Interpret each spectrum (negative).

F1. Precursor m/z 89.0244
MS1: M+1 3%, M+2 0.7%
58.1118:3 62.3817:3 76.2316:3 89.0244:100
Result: Composition C3H5O3-; not identified further. This scan alone may not settle the call. Retention 5.0 min. Collision energy 40.

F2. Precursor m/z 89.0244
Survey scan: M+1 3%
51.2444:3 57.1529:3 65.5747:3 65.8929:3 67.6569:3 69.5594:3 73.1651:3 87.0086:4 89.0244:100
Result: Composition C3H5O3-; not identified further. This scan alone may not settle the call. Retention 4.9 min. Collision energy 40.

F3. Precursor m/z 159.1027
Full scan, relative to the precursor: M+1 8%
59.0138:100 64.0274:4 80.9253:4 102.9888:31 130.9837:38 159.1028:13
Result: C8H15O3-; most likely C8H16O3 as [M-H]-. No structure assigned. Retention 5.1 min. Collision energy 40.
Possible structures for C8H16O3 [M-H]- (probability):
3-Hydroxyoctanoic acid, CCCCCC(O)CC(=O)O (29%)
3-hydroxy-isoheptanoic acid, CC(C)CCC(O)CC(=O)O (12%)
something else (59%)
Assigned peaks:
159.1028 = C8H15O3- precursor
59.0138 = C2H3O2-

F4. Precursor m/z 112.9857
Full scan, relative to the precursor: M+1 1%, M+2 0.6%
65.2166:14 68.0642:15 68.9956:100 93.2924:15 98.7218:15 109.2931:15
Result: [M-H]- of C2HF3O2, probably Trifluoroacetic acid, O=C(O)C(F)(F)F. Likely class: Carboxylic acids and derivatives. This scan alone may not settle the call. Retention 5.5 min. Collision energy 40.
Possible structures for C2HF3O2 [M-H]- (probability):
Trifluoroacetic acid, O=C(O)C(F)(F)F (77%)
something else (23%)
Assigned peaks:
68.9956 = CF3- (CO2 lost)

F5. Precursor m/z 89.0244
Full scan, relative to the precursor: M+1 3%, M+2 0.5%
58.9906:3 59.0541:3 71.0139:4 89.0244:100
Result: C3H5O3-; most likely C3H6O3 as [M-H]-. No structure assigned. Retention 4.9 min. Collision energy 40.

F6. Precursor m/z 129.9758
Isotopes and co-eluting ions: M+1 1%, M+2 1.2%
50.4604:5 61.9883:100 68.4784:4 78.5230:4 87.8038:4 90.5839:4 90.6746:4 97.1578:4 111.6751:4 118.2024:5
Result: Likely inorganic or metal-containing ion. This scan alone may not settle the call. Retention 5.6 min. Collision energy 40.

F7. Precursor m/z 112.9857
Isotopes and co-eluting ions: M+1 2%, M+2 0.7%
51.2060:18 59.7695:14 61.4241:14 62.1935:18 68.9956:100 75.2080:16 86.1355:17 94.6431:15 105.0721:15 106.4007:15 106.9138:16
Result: [M-H]- of C2HF3O2; best candidate, uncertain: Trifluoroacetic acid, O=C(O)C(F)(F)F. Some main peaks are unassigned, so the spectrum may be mixed. Retention 5.2 min. Collision energy 40.

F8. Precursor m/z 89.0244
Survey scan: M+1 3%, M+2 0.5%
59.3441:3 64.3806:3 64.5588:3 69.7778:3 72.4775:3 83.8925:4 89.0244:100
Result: Composition C3H5O3-; not identified further. This scan alone may not settle the call. Retention 5.6 min. Collision energy 40.

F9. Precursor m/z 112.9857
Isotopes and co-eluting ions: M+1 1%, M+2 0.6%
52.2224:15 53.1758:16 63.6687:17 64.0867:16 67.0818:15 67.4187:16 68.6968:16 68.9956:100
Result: [M-H]- of C2HF3O2; best candidate, uncertain: Trifluoroacetic acid, O=C(O)C(F)(F)F. Some main peaks are unassigned, so the spectrum may be mixed. Retention 5.4 min. Collision energy 40.

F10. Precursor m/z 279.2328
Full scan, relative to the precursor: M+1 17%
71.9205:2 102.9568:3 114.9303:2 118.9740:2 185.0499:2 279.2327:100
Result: Tentative composition C18H31O2-. Retention 5.5 min. Collision energy 40.

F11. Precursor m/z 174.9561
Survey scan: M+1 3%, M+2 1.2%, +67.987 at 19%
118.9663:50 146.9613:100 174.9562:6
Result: Probably not a sample metabolite as such: calcium adduct ion, CaC3H3O6-. This scan alone may not settle the call. Retention 5.7 min. Collision energy 40.

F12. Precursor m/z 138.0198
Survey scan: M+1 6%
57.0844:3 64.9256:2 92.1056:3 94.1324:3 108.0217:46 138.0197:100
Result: C6H4NO3-; most likely C6H5NO3 as [M-H]-. No structure assigned. Retention 4.9 min. Collision energy 40.

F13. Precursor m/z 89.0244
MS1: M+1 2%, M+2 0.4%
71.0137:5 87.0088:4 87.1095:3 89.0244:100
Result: C3H5O3-; most likely C3H6O3 as [M-H]-. No structure assigned. Retention 5.4 min. Collision energy 40.

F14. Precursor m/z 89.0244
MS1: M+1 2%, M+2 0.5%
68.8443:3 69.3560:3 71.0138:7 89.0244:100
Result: C3H5O3-; most likely C3H6O3 as [M-H]-. No structure assigned. This scan alone may not settle the call. Retention 5.6 min. Collision energy 40.
Possible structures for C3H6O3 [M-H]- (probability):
Glyceraldehyde, O=CC(O)CO (25%)
Dihydroxyacetone, O=C(CO)CO (7%)
1,1-dihydroxypropan-2-one, CC(=O)C(O)O (7%)
Methoxyacetic acid, COCC(=O)O (6%)
Lactic acid, CC(O)C(=O)O (6%)
something else (49%)
Assigned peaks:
89.0244 = C3H5O3- precursor
71.0138 = C3H3O2- (H2O lost)

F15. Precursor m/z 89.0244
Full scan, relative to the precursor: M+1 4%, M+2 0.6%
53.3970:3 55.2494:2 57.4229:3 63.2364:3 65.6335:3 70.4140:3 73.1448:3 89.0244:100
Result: Composition C3H5O3-; not identified further. This scan alone may not settle the call. Retention 5.3 min. Collision energy 40.

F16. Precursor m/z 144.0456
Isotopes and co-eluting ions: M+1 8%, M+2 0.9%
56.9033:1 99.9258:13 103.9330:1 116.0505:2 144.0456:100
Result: C9H6NO-; most likely C9H7NO as [M-H]-. No structure assigned. Retention 5.1 min. Collision energy 40.

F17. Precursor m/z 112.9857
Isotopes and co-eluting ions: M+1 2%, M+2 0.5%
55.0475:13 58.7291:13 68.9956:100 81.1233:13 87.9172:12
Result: [M-H]- of C2HF3O2; best candidate, uncertain: Trifluoroacetic acid, O=C(O)C(F)(F)F. Retention 5.3 min. Collision energy 40.
Possible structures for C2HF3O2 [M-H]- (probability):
Trifluoroacetic acid, O=C(O)C(F)(F)F (60%)
2,2-difluoro-2-hydroxyacetyl fluoride, O=C(F)C(O)(F)F (11%)
3,3,4-trifluorodioxetane, FC1OOC1(F)F (5%)
something else (24%)
Assigned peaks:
68.9956 = CF3- (CO2 lost)

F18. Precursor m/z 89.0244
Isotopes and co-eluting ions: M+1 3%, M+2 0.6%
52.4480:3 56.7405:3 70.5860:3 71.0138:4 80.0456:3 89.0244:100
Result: Composition C3H5O3-; not identified further. This scan alone may not settle the call. Retention 5.2 min. Collision energy 40.

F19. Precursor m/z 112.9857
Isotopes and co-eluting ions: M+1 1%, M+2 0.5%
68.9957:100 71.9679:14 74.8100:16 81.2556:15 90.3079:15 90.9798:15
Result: [M-H]- of C2HF3O2; best candidate, uncertain: Trifluoroacetic acid, O=C(O)C(F)(F)F. Retention 5.6 min. Collision energy 40.
Possible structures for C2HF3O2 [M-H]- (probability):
Trifluoroacetic acid, O=C(O)C(F)(F)F (60%)
2,2-difluoro-2-hydroxyacetyl fluoride, O=C(F)C(O)(F)F (11%)
3,3,4-trifluorodioxetane, FC1OOC1(F)F (5%)
something else (24%)
Assigned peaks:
68.9957 = CF3- (CO2 lost)

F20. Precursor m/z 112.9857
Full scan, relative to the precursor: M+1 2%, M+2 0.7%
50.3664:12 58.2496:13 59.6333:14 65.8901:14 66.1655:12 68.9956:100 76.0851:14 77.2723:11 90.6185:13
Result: [M-H]- of C2HF3O2; best candidate, uncertain: Trifluoroacetic acid, O=C(O)C(F)(F)F. Retention 5.6 min. Collision energy 40.

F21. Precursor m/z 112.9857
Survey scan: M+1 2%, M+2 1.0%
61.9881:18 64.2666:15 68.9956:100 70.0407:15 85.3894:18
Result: Composition C2F3O2-; not identified further. Retention 5.1 min. Collision energy 40.
Assigned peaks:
68.9956 = CF3- (CO2 lost)

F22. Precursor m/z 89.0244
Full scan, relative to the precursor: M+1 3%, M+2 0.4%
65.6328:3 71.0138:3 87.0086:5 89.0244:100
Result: Composition C3H5O3-; not identified further. This scan alone may not settle the call. Retention 5.0 min. Collision energy 40.

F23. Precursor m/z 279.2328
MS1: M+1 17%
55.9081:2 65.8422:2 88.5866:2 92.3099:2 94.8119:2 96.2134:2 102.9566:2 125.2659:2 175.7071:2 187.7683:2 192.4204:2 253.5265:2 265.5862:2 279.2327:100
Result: Tentative composition C18H31O2-. This scan alone may not settle the call. Retention 5.4 min. Collision energy 40.

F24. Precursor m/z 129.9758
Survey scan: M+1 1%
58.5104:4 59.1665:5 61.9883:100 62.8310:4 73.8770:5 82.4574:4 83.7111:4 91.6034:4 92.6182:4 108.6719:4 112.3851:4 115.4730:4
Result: Likely inorganic or metal-containing ion. This scan alone may not settle the call. Retention 5.6 min. Collision energy 40.

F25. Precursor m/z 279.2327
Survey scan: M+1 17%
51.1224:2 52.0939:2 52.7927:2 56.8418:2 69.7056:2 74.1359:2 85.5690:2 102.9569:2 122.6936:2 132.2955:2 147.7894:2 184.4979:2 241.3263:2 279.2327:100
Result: Tentative composition C18H31O2-. This scan alone may not settle the call. Retention 5.3 min. Collision energy 40.

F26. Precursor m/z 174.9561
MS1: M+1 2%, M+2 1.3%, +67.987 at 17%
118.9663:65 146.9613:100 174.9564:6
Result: Probably not a sample metabolite as such: calcium adduct ion, CaC3H3O6-. Retention 5.2 min. Collision energy 40.

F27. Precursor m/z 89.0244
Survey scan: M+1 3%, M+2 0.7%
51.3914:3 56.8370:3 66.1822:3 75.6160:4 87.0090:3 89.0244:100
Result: Composition C3H5O3-; not identified further. This scan alone may not settle the call. Retention 5.3 min. Collision energy 40.

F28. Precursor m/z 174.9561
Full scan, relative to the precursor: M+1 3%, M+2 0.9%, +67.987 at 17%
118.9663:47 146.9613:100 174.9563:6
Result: Probably not a sample metabolite as such: calcium adduct ion, CaC3H3O6-. Retention 5.6 min. Collision energy 40.

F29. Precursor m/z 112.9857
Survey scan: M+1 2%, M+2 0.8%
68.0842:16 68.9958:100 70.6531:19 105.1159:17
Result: [M-H]- of C2HF3O2; best candidate, uncertain: Trifluoroacetic acid, O=C(O)C(F)(F)F. Retention 5.3 min. Collision energy 40.
Possible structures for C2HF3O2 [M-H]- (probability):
Trifluoroacetic acid, O=C(O)C(F)(F)F (54%)
2,2-difluoro-2-hydroxyacetyl fluoride, O=C(F)C(O)(F)F (13%)
3,3,4-trifluorodioxetane, FC1OOC1(F)F (5%)
something else (28%)
Assigned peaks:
68.9958 = CF3- (CO2 lost)

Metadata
Source: Mus musculus
MS platform: Thermo Q Exactive HF hybrid Orbitrap
Preparation in this study: Tissue homogenized in methanol-acetonitrile-water, freeze-dried, redissolved in 50% methanol; UPLC BEH C18 with Q Exactive HF, positive and negative mode, DDA MS1 120,000 resolution, m/z 70-1050.
Genotype: wild type
Treatment: cold exposure 4 C
Material: brown adipose tissue
Time: 2 days
Method: negative mode, BEH C18
Study: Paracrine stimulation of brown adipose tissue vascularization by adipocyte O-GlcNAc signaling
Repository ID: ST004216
